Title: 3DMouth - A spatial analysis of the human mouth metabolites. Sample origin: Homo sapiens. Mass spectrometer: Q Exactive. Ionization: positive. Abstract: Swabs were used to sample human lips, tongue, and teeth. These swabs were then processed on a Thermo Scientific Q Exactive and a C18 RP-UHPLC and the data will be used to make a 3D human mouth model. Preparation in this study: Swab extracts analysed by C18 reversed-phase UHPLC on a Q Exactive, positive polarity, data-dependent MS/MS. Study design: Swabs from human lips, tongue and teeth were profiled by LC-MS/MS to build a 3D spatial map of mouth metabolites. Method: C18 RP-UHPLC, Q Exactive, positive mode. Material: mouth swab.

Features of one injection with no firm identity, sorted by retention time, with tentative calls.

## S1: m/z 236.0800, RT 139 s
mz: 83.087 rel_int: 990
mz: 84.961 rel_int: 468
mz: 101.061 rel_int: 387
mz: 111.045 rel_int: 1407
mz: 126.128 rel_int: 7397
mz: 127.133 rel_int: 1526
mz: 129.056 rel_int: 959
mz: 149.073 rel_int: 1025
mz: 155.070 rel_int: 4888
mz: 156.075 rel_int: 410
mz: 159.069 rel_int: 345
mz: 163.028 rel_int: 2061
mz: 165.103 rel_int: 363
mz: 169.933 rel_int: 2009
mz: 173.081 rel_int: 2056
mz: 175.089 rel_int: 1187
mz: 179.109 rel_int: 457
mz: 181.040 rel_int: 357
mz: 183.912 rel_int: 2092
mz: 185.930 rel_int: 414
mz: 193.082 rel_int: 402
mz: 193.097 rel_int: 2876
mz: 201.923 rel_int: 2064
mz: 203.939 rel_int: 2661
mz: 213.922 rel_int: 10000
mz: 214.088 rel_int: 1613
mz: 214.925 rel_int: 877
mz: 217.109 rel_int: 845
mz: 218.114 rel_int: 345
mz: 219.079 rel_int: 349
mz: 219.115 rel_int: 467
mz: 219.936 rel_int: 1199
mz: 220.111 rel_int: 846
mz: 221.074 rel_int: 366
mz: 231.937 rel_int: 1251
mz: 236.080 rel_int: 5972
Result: Small ions: 111.045 C6H7O2+, 83.087 C6H11+. No formula scored well. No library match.

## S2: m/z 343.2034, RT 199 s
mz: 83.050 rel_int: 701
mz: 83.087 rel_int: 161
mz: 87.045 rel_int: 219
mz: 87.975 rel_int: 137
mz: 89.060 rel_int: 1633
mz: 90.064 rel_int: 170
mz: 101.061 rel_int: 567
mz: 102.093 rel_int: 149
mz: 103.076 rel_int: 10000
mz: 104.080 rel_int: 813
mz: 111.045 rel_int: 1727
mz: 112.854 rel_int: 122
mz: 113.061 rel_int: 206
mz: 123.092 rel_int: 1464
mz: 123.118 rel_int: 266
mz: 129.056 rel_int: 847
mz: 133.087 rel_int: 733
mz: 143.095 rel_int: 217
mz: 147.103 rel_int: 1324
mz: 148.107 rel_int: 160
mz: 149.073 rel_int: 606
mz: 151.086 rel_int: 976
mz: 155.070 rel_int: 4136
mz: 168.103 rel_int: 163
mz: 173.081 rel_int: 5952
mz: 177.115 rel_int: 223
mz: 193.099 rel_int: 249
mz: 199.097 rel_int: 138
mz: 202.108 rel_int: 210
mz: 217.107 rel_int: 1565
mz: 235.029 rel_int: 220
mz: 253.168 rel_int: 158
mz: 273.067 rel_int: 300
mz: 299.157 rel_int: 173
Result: Small ions: 111.045 C6H7O2+, 89.060 C4H9O2+, 83.050 C5H7O+. No formula scored well. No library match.

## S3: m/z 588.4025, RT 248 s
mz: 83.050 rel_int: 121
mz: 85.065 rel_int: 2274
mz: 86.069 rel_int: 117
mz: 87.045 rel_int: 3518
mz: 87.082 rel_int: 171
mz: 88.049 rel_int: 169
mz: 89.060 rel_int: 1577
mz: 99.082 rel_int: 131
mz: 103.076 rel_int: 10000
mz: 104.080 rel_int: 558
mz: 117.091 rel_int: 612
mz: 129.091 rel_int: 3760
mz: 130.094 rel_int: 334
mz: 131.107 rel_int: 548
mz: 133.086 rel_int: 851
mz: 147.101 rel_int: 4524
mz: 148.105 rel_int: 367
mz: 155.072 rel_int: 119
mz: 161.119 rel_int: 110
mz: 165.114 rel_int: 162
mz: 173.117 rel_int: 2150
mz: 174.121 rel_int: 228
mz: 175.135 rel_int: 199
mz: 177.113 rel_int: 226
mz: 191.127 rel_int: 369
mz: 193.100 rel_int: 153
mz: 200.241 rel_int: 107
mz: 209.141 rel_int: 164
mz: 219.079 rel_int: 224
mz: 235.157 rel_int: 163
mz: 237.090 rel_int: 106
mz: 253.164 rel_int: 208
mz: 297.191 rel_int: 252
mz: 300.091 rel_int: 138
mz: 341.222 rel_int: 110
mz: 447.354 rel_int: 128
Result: C27H58NO12+; most likely C27H54O12 as [M+NH4]+. No structure assigned.
Annotated peaks: 173.117 = C9H17O3+ | 147.101 = C7H15O3+ | 131.107 = C7H15O2+ | 129.091 = C7H13O2+ | 117.091 = C6H13O2+ | 103.076 = C5H11O2+ | 89.060 = C4H9O2+ | 87.045 = C4H7O2+ | 85.065 = C5H9O+

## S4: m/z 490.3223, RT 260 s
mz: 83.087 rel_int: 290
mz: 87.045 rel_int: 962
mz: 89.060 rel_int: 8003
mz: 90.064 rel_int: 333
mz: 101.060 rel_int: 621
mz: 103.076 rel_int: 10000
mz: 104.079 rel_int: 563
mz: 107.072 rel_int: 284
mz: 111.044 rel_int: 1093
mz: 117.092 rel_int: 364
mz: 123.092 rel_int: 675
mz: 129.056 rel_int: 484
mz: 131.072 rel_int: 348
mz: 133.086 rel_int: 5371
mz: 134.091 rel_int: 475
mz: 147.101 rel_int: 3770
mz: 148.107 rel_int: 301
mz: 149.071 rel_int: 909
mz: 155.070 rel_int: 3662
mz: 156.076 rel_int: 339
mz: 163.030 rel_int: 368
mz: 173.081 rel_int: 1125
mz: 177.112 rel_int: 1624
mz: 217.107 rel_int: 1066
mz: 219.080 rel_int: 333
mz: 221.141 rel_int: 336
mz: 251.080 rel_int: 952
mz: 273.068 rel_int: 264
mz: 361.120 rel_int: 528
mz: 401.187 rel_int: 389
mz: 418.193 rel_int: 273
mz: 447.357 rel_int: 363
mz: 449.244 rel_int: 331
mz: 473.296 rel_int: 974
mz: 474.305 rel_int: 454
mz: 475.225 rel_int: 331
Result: [M+NH4]+ of C21H44O11, probably COCCOCCOCCOCCOCCOCCOCCOCCOCCOCCO.
Chance of each structure for C21H44O11 [M+NH4]+: COCCOCCOCCOCCOCCOCCOCCOCCOCCOCCO (72%) | other (28%)
Annotated peaks: 473.296 = C21H45O11+ (NH3 lost) | 217.107 = C10H17O5+ | 177.112 = C8H17O4+ | 173.081 = C8H13O4+ | 147.101 = C7H15O3+ | 129.056 = C6H9O3+ | 111.044 = C6H7O2+ | 103.076 = C5H11O2+ | 101.060 = C5H9O2+ | 89.060 = C4H9O2+ | 87.045 = C4H7O2+

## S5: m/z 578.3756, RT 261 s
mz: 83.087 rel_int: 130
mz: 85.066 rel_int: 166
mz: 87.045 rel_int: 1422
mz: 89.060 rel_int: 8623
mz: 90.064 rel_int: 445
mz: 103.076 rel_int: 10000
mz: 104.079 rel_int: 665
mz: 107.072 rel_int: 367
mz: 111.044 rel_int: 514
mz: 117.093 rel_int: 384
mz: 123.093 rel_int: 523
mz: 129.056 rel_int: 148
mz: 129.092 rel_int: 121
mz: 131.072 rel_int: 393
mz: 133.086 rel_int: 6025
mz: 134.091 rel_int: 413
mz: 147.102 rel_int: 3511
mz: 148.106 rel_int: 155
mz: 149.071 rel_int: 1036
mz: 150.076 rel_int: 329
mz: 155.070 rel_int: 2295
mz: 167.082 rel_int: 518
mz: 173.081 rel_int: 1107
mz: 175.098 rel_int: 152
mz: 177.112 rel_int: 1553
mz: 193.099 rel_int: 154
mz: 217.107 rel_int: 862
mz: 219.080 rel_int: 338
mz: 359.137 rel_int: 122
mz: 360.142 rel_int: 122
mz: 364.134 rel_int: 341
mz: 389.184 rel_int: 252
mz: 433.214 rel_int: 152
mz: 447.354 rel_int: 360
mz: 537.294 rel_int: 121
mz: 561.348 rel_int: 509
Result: [M+NH4]+ of C25H52O13; best candidate, uncertain: COCCOCCOCCOCCOCCOCCOCCOCCOCCOCCOCCOCCO. Likely class: Organooxygen compounds.
Chance of each structure for C25H52O13 [M+NH4]+: COCCOCCOCCOCCOCCOCCOCCOCCOCCOCCOCCOCCO (69%) | other (31%)
Annotated peaks: 561.348 = C25H53O13+ (NH3 lost) | 217.107 = C10H17O5+ | 177.112 = C8H17O4+ | 173.081 = C8H13O4+ | 147.102 = C7H15O3+ | 111.044 = C6H7O2+ | 103.076 = C5H11O2+ | 89.060 = C4H9O2+ | 87.045 = C4H7O2+

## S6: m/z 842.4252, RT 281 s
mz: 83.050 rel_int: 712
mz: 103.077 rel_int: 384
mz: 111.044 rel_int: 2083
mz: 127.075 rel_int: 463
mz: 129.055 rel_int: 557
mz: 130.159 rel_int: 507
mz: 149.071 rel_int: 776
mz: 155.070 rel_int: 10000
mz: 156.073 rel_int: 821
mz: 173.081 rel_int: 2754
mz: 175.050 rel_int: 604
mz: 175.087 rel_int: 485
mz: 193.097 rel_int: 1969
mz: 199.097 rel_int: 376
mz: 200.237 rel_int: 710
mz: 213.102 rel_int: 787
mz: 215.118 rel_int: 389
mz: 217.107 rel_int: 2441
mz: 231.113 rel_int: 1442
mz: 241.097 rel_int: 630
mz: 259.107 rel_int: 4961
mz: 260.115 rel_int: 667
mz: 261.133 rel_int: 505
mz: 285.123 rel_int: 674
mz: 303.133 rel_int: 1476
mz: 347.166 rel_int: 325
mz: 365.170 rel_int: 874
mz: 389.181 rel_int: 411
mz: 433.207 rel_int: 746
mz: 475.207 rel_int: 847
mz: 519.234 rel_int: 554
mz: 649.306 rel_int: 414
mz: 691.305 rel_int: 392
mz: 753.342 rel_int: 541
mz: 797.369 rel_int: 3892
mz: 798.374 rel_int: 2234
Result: Precursor loses C2H7N to 797.369. Small ions: 130.159 C8H20N+. No formula scored well. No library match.

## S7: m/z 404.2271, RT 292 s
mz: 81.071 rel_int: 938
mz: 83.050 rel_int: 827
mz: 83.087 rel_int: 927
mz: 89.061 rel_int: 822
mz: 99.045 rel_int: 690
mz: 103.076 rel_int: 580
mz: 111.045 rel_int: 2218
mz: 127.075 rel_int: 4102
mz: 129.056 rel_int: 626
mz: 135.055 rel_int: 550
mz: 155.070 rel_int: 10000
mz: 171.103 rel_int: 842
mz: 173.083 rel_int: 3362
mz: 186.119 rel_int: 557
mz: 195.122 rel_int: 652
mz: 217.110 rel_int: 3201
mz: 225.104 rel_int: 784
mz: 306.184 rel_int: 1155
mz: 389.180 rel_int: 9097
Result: Small ions: 99.045 C5H7O2+, 89.061 C4H9O2+, 83.087 C6H11+, 81.071 C6H9+. No formula scored well. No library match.

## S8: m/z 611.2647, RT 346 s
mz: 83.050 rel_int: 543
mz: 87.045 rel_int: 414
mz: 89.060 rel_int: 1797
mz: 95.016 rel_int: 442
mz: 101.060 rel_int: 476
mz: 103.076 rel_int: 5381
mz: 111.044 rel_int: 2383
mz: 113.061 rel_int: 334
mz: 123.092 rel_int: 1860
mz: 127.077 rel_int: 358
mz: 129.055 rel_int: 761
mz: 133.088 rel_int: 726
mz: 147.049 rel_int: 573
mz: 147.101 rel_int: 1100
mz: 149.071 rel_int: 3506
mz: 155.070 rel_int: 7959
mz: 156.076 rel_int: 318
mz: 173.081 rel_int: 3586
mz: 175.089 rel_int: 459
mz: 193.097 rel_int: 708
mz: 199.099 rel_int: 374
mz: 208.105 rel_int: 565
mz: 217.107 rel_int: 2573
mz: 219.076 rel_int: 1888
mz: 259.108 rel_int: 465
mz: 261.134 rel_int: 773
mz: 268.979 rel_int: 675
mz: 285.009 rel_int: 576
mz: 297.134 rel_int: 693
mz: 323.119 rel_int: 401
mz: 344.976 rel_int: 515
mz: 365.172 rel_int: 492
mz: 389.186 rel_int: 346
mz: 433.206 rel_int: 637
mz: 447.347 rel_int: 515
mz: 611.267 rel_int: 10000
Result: Small ions: 89.060 C4H9O2+, 87.045 C4H7O2+. Formula candidates: C25H43N2O15+ (97% of fragment height). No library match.

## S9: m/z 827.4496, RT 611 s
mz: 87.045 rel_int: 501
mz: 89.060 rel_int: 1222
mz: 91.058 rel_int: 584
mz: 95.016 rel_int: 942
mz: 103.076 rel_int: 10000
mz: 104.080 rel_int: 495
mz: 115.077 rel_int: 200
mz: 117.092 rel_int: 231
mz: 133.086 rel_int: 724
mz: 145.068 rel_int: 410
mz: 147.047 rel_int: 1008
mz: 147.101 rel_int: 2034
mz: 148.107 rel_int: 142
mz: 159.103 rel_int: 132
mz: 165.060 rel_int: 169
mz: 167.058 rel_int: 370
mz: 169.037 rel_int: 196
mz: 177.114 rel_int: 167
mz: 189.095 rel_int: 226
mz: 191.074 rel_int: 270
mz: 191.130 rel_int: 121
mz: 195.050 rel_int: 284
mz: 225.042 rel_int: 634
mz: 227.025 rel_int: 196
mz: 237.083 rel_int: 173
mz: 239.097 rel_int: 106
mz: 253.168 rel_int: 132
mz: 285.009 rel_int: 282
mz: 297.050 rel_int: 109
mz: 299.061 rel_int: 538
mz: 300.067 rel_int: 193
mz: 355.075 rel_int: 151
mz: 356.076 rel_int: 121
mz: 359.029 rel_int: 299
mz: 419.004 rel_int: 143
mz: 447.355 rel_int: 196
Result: Small ions: 89.060 C4H9O2+, 87.045 C4H7O2+. No formula scored well. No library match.

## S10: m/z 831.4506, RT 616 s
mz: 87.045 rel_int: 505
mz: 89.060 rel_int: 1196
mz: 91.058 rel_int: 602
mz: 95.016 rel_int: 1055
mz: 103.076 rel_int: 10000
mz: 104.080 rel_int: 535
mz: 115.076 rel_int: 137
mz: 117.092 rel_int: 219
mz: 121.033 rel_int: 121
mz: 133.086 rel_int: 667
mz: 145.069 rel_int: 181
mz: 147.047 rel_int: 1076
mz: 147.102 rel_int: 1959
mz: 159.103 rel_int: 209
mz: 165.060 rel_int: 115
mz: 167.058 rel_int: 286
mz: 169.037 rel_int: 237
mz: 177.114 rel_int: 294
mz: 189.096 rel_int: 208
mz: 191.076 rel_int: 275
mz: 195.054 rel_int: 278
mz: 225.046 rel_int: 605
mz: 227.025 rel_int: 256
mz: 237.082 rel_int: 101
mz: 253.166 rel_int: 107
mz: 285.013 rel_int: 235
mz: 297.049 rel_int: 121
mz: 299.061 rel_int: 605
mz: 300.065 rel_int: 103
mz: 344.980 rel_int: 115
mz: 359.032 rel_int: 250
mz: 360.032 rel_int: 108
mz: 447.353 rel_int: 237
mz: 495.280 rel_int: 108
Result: Small ions: 89.060 C4H9O2+, 87.045 C4H7O2+. No formula scored well. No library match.
